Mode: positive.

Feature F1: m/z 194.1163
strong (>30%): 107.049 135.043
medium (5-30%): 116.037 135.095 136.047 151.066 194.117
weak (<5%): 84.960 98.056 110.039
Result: Ion formula C11H16NO2+; adduct and structure open. This scan alone may not settle the call. Retention time: 3.0 min.
Peaks:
  194.117 = precursor
  135.043 = C8H7O2+ (C3H9N lost)
  107.049 = C7H7O+ (C4H9NO lost)

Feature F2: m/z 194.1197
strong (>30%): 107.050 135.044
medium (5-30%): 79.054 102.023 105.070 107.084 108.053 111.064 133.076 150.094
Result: By mass alone: 107.050 C7H7O+. Retention time: 3.0 min.

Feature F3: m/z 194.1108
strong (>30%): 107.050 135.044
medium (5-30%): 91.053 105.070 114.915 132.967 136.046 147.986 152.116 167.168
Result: No confident match or formula. Retention time: 3.5 min.

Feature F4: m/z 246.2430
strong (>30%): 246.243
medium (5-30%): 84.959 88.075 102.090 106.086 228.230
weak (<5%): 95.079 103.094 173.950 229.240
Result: Ion formula C14H32NO2+; adduct and structure open. Retention time: 3.6 min.

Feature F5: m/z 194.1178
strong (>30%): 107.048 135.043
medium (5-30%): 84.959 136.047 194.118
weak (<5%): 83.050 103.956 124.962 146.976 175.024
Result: Tentative composition C11H16NO2+. This scan alone may not settle the call. Retention time: 4.2 min.
Peaks:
  194.118 = precursor
  135.043 = C8H7O2+ (C3H9N lost)

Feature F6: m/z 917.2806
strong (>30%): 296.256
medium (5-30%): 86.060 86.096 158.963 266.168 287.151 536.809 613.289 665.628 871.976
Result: By mass alone: 86.096 C5H12N+, 86.060 C4H8NO+. Often a marker: 86.096 (leucine or isoleucine immonium); isomers are possible. Retention time: 4.4 min.

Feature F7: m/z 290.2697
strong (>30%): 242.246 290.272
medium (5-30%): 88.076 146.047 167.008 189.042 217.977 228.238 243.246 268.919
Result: Ion formula C16H36NO3+; adduct and structure open. This scan alone may not settle the call. Retention time: 4.4 min.

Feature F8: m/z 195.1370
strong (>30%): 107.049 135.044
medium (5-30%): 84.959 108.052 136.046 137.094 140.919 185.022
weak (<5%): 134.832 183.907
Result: Tentative composition C12H19O2+. This scan alone may not settle the call. Much of the strong signal is not assigned to this ion. Retention time: 4.6 min.

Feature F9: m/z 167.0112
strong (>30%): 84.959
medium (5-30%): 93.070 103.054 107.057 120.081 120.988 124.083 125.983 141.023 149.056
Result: Likely inorganic or metal-containing ion. Retention time: 4.6 min.

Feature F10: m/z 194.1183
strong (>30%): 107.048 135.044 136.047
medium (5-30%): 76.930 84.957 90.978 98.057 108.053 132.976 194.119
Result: Ion formula C11H16NO2+; adduct and structure open. This scan alone may not settle the call. Retention time: 4.7 min.
Peaks:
  194.119 = precursor
  135.044 = C8H7O2+ (C3H9N lost)
  107.048 = C7H7O+ (C4H9NO lost)
Chance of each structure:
  (4-carboxyphenyl)methyl-trimethylazanium, C[N+](C)(C)Cc1ccc(C(=O)O)cc1 as [M]+: 0.13
  2-phenyl-2-(trimethylazaniumyl)acetate, C[N+](C)(C)C(C(=O)[O-])c1ccccc1 as [M+H]+: 0.03
  C[N+](C)(C)CC(=O)c1ccc(O)cc1 as [M]+ (in silico): 0.03
  not listed: 0.81

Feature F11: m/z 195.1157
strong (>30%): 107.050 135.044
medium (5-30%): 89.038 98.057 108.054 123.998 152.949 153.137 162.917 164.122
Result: By mass alone: 89.038 C7H5+. Retention time: 5.1 min.

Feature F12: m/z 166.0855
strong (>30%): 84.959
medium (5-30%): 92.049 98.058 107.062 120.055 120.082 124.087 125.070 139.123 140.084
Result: Tentative composition C9H12NO2+. This scan alone may not settle the call. Much of the strong signal is not assigned to this ion. Retention time: 5.3 min.

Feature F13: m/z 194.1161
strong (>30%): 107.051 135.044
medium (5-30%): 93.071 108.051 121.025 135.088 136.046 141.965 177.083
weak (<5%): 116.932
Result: Mass differences fit C3H9N to 135.044. Retention time: 5.4 min.

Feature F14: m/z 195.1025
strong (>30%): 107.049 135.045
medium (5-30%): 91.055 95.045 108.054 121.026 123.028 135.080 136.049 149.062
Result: Tentative composition C11H15O3+. This scan alone may not settle the call. Retention time: 5.4 min.

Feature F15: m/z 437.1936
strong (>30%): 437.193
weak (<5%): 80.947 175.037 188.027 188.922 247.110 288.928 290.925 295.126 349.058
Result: Tentative composition C24H30NaO6+. This scan alone may not settle the call. Retention time: 5.4 min.

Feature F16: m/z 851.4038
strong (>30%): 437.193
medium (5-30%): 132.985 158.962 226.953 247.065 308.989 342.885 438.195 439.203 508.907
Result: Tentative composition C48H60NaO12+. This scan alone may not settle the call. Retention time: 5.5 min.
Peaks:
  439.203 = C31H28NaO+
  247.065 = C6H15O10+

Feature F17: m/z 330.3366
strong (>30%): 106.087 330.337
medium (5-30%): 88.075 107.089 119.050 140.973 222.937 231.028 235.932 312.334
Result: Ion formula C20H44NO2+; adduct and structure open. Retention time: 5.7 min.

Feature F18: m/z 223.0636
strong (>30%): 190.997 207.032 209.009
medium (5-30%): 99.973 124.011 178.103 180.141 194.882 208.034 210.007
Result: Likely siloxane background ion. This scan alone may not settle the call. Retention time: 5.9 min.

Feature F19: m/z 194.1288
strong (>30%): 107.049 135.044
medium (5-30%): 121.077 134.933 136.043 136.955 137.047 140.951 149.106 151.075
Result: Tentative composition C10H16N3O+. This spectrum alone may not be enough to confirm it. Much of the strong signal is not assigned to this ion. Retention time: 6.0 min.

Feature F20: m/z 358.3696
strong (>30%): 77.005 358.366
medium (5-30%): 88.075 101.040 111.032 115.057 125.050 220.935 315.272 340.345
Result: Tentative composition C22H48NO2+. This scan alone may not settle the call. Retention time: 6.3 min.

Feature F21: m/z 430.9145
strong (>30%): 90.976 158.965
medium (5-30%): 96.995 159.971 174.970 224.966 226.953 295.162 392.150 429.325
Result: Likely inorganic or metal-containing ion. This scan alone may not settle the call. Retention time: 6.3 min.

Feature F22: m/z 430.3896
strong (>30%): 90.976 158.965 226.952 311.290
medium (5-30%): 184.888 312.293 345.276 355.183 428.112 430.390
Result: Ion formula C25H52NO4+; adduct and structure open. This scan alone may not settle the call. Much of the strong signal is not assigned to this ion. Retention time: 6.3 min.

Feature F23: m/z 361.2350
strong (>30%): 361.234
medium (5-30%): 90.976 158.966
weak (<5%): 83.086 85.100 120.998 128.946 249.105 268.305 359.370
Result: Tentative composition C20H34NaO4+. This scan alone may not settle the call. Retention time: 6.4 min.

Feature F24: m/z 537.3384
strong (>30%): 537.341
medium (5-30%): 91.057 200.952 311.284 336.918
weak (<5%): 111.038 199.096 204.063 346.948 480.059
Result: Tentative composition C28H50NaO8+. This scan alone may not settle the call. Retention time: 6.4 min.

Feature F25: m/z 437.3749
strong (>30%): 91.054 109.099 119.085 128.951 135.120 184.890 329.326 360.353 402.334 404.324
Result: By mass alone: 91.054 C7H7+. Often a marker: 91.054 (benzyl or tropylium); isomers are possible. Retention time: 6.4 min.

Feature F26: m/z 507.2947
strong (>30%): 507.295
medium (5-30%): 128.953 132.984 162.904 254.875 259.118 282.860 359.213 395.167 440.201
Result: Tentative composition C26H44NaO8+. This scan alone may not settle the call. Retention time: 6.5 min.

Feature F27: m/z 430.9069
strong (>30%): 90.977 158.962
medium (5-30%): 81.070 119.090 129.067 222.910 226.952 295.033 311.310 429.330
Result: Likely inorganic or metal-containing ion. Retention time: 6.5 min.

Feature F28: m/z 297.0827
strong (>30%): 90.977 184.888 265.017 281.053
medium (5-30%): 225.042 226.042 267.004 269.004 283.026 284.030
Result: Likely siloxane background ion. This scan alone may not settle the call. Retention time: 6.5 min.

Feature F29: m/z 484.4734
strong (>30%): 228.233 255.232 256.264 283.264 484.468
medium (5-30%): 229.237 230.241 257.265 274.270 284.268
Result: Candidate ion formulas, none certain: C30H62NO3+ 0.86. Top candidate: [M+H]+ of C30H61NO3. Under C30H62NO3+: fragments: 283.264 C18H35O2+, 256.264 C16H34NO+, 255.232 C16H31O2+, 228.233 C14H30NO+. Retention time: 6.6 min.

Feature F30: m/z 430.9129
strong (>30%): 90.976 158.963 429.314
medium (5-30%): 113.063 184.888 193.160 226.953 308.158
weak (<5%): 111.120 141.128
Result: Likely salt cluster ion: C6H6O12Na7+. Retention time: 6.8 min.

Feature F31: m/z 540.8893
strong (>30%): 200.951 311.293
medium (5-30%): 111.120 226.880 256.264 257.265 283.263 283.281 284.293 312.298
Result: Likely inorganic or metal-containing ion. This scan alone may not settle the call. Retention time: 6.8 min.

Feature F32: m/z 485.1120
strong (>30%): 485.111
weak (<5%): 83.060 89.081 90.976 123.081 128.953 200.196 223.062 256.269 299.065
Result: Ion formula C23H21F3N2NaO3S+; adduct and structure open. Another ion of the same compound would help confirm this. Retention time: 6.8 min.

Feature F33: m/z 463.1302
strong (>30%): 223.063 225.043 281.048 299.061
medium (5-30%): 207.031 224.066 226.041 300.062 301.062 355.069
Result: Unassigned. Retention time: 6.8 min.

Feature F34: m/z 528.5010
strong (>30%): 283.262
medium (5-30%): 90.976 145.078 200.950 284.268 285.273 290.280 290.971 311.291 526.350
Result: Tentative composition C32H66NO4+. This scan alone may not settle the call. Retention time: 6.8 min.
Peaks:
  283.262 = C18H35O2+
Chance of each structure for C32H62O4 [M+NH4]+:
  ethyl 12-dodecanoyloxyoctadecanoate, CCCCCCCCCCCC(=O)OC(CCCCCC)CCCCCCCCCCC(=O)OCC: 0.06
  diundecan-6-yl decanedioate, CCCCCC(CCCCC)OC(=O)CCCCCCCCC(=O)OC(CCCCC)CCCCC: 0.05
  5-dodecanoyloxyoctan-4-yl dodecanoate, CCCCCCCCCCCC(=O)OC(CCC)C(CCC)OC(=O)CCCCCCCCCCC: 0.05
  4-tetradecanoyloxybutyl tetradecanoate, CCCCCCCCCCCCCC(=O)OCCCCOC(=O)CCCCCCCCCCCCC: 0.03
  1-dodecanoyloxyoctyl dodecanoate, CCCCCCCCCCCC(=O)OC(CCCCCCC)OC(=O)CCCCCCCCCCC: 0.03
  not listed: 0.78

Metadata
Instrument: maXis
Sample: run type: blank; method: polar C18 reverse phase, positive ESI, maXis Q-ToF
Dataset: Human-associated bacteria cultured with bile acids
